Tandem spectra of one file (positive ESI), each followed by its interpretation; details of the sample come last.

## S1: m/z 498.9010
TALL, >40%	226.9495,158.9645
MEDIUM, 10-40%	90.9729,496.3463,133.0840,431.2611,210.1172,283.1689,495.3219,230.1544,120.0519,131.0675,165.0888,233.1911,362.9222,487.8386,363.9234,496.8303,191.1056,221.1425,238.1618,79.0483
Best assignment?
Reads as inorganic or metal-containing ion. A better scan would help confirm this. RT = 877 s

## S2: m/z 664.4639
TALL, >40%	664.4619 [C34H66NO11+ precursor]
MEDIUM, 10-40%	647.4384 [C34H63O11+ (NH3 lost)],277.2163 [C18H29O2+],133.0835,233.1897,89.0551
SHORT, <10%	121.0601,648.4423,165.0920,87.0379,147.0753,119.0822,278.2207,177.1144,122.0658,234.1937,247.2075,209.1207,163.1120 [C11H15O+],113.1314 [C8H17+],259.2118,133.1080
Which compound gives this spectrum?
[M+NH4]+ of C34H62O11; best candidate, uncertain: Oxtoxynol-10, CC(C)(C)CC(C)(C)c1ccc(OCCOCCOCCOCCOCCOCCOCCOCCOCCOCCO)cc1. Likely class: Benzene and substituted derivatives. RT = 878 s.
Candidates for C34H62O11 [M+NH4]+, with the chance of each: Oxtoxynol-10, CC(C)(C)CC(C)(C)c1ccc(OCCOCCOCCOCCOCCOCCOCCOCCOCCOCCO)cc1, p=58%; CCCCCCCCc1ccc(OCCOCCOCCOCCOCCOCCOCCOCCOCCOCCO)cc1, p=10%; CCCCCC(C)(C)c1ccc(OCCOCCOCCOCCOCCOCCOCCOCCOCCOCCO)cc1, p=4%; not listed, p=28%

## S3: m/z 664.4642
TALL, >40%	664.4655 [C34H66NO11+ precursor]
MEDIUM, 10-40%	89.0549,647.4387 [C34H63O11+ (NH3 lost)],133.0846,233.1901,277.2137 [C18H29O2+]
SHORT, <10%	147.0782,177.1100,234.1942,121.0614,278.2226,165.0901,649.4379,174.9364,131.0677,648.4681,275.2382 [C19H31O+],219.1213 [C10H19O5+],537.3140,178.1146,344.8408,401.7195
Identity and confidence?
Ion formula probably C34H66NO11+. RT = 879 s

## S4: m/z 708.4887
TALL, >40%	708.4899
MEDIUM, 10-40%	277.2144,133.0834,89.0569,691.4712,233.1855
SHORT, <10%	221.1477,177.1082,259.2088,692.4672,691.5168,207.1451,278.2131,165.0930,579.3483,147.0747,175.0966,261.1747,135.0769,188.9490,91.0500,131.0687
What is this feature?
The ion is C36H70NO12+. A better scan would help confirm this. RT = 879 s

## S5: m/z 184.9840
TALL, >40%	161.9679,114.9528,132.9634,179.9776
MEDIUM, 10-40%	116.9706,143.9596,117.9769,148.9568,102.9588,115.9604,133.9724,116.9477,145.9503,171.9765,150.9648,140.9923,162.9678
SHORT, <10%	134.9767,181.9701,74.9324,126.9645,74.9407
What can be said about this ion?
Reads as inorganic or metal-containing ion. RT = 879 s

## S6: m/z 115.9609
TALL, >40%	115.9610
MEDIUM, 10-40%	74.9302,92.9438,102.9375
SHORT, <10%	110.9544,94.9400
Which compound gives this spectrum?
Reads as inorganic or metal-containing ion. RT = 879 s

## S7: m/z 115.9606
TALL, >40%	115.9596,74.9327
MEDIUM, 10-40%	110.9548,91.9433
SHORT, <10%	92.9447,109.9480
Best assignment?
Reads as inorganic or metal-containing ion. RT = 881 s

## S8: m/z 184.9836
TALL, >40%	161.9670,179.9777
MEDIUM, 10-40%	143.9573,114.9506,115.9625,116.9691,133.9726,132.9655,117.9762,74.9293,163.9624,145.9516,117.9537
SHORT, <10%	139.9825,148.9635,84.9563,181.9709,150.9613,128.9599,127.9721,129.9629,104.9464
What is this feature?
Reads as inorganic or metal-containing ion. A better scan would help confirm this. RT = 881 s

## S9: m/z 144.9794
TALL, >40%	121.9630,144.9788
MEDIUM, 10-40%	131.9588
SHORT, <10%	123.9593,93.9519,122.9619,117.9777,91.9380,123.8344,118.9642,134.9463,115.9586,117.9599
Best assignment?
Reads as inorganic or metal-containing ion. RT = 882 s

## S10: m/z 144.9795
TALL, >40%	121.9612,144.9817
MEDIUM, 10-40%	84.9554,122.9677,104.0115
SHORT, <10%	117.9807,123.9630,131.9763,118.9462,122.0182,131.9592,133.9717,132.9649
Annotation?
Reads as inorganic or metal-containing ion. RT = 882 s

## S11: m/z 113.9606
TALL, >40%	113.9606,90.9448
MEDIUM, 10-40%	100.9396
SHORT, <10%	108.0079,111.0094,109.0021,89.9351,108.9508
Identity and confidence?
Reads as inorganic or metal-containing ion. A better scan would help confirm this. RT = 884 s

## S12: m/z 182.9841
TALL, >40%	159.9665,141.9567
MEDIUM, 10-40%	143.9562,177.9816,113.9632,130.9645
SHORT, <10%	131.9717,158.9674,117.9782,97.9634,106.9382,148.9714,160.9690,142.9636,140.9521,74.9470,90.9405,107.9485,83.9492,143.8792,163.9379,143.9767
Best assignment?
Reads as inorganic or metal-containing ion. RT = 885 s

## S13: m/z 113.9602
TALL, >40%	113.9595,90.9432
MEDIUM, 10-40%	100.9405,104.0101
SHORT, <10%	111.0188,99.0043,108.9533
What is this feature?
Reads as inorganic or metal-containing ion. A better scan would help confirm this. RT = 886 s

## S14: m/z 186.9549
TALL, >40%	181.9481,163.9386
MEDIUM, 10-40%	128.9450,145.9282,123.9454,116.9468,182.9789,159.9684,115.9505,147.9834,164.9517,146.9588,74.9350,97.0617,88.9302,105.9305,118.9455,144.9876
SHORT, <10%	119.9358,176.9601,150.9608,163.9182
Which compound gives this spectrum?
Reads as inorganic or metal-containing ion. A better scan would help confirm this. RT = 888 s

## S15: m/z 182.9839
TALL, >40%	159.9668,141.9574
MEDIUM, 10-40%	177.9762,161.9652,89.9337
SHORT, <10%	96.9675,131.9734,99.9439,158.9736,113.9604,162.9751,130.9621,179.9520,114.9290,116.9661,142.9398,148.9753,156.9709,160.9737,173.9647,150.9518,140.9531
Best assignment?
Reads as inorganic or metal-containing ion. RT = 888 s

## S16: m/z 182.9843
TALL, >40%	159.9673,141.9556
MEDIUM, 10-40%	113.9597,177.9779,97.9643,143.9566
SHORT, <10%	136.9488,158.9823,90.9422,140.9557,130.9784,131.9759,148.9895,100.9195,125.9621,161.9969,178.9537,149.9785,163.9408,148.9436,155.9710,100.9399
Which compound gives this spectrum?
Reads as inorganic or metal-containing ion. RT = 889 s

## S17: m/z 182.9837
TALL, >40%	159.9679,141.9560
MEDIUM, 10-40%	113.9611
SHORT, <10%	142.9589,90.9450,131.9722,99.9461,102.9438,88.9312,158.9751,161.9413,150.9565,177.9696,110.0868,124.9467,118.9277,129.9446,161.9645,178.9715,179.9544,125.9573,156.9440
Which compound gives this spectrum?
Reads as inorganic or metal-containing ion. RT = 890 s

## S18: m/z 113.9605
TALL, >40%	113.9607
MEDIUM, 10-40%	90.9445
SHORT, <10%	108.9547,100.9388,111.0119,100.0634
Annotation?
Reads as inorganic or metal-containing ion. RT = 892 s

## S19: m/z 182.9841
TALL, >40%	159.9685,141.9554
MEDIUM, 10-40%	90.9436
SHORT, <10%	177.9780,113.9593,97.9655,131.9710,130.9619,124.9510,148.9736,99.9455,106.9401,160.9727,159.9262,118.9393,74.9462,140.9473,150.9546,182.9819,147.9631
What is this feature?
Reads as inorganic or metal-containing ion. RT = 892 s

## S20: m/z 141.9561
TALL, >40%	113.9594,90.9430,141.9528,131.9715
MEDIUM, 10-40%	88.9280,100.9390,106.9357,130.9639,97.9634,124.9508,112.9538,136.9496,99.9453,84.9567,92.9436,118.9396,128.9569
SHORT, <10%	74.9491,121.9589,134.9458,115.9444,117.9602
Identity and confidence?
Reads as inorganic or metal-containing ion. RT = 892 s

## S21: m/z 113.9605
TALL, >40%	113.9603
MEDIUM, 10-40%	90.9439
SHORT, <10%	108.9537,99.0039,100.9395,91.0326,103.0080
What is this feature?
Reads as inorganic or metal-containing ion. RT = 893 s

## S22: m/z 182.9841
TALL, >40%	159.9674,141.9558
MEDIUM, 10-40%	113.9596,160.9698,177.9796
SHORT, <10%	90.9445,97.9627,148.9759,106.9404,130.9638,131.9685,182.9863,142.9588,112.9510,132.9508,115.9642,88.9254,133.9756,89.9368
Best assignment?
Reads as inorganic or metal-containing ion. RT = 893 s

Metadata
Instrument: maXis 4G
Run type: blank
Project: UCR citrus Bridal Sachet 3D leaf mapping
